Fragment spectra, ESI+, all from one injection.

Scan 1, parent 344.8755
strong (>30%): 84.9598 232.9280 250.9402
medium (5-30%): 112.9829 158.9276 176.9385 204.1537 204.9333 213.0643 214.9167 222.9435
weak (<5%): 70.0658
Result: Likely inorganic or metal-containing ion. Elutes at 12.0 min.

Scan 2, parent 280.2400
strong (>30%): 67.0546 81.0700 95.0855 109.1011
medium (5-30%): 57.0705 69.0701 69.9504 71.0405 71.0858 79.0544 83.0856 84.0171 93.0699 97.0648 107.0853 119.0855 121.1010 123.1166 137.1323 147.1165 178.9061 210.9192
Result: Small ions: 147.1165 C11H15+, 137.1323 C10H17+, 123.1166 C9H15+, 121.1010 C9H13+, 119.0855 C9H11+, 109.1011 C8H13+, 107.0853 C8H11+, 97.0648 C6H9O+, 95.0855 C7H11+, 93.0699 C7H9+, 83.0856 C6H11+, 81.0700 C6H9+, 79.0544 C6H7+, 71.0858 C5H11+, 69.0701 C5H9+, 67.0546 C5H7+, 57.0705 C4H9+. Elutes at 8.3 min.

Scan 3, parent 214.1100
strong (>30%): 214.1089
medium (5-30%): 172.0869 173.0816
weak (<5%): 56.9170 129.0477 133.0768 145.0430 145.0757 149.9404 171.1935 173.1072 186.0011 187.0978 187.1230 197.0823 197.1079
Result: Small ions: 173.1072 C11H13N2+, 172.0869 C10H10N3+, 145.0757 C9H9N2+. Elutes at 11.7 min.

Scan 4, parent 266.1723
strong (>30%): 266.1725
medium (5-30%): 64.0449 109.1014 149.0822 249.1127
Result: Tentative composition C13H25NNaO3+. Another ion of the same compound would help confirm this. Elutes at 8.2 min.

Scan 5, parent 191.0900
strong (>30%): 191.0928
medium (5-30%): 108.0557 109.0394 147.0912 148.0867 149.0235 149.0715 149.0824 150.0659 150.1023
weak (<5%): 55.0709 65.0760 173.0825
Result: Small ions: 149.0824 C7H9N4+, 109.0394 C5H5N2O+, 108.0557 C5H6N3+. Elutes at 9.5 min.

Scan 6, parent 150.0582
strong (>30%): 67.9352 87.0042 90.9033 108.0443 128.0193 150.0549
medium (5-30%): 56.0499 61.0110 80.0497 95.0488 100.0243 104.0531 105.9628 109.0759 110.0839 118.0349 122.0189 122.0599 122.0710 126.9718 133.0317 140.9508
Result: Tentative composition C5H12NO2S+. Elutes at 12.0 min.

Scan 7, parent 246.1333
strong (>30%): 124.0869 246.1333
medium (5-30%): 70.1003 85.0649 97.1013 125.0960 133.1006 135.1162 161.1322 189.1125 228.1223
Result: Mass differences fit H2O to 228.1223, C6H8O6 to 70.1003. Small ions: 125.0960 C8H13O+, 124.0869 C6H10N3+, 97.1013 C7H13+, 85.0649 C5H9O+. Elutes at 8.1 min.

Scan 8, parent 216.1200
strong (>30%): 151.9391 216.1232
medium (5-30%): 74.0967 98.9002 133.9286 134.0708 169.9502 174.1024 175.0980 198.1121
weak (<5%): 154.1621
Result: Small ions: 134.0708 C7H8N3+, 74.0967 C4H12N+. Elutes at 9.2 min.

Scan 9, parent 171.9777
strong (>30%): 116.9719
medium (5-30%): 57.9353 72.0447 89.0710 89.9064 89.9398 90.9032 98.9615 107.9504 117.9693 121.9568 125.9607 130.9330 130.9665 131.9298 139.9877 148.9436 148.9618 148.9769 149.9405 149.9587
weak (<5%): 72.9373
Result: Likely inorganic or metal-containing ion. Elutes at 11.9 min.

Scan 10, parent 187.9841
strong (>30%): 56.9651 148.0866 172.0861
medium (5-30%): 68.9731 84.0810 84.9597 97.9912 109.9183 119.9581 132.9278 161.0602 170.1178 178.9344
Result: Unassigned. Elutes at 12.0 min.

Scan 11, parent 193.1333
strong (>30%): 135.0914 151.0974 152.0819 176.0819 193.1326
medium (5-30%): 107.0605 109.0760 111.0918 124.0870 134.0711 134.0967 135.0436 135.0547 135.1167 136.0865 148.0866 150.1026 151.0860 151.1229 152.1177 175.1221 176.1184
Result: Ion C11H17N2O+, likely [M+H]+ of C11H16N2O; structure open. Elutes at 11.8 min.

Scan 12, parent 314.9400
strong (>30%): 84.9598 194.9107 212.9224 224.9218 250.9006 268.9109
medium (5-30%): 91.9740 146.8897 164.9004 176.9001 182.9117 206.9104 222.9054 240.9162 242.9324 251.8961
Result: Likely inorganic or metal-containing ion. Elutes at 12.0 min.

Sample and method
Source given for the study: C57BL/6N
Mass spectrometer: Q Exactive
Study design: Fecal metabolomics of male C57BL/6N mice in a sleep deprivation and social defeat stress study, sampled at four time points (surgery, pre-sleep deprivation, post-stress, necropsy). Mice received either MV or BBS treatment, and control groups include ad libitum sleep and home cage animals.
This injection: latitude and longitude as deposited: 42.06 N, 87.67 W; material: control food; method: C18 reverse phase, positive mode, Q Exactive; extract: methanol-water (1:1); time: pre sleep deprivation
Project: ONR Primary - Stool
Repository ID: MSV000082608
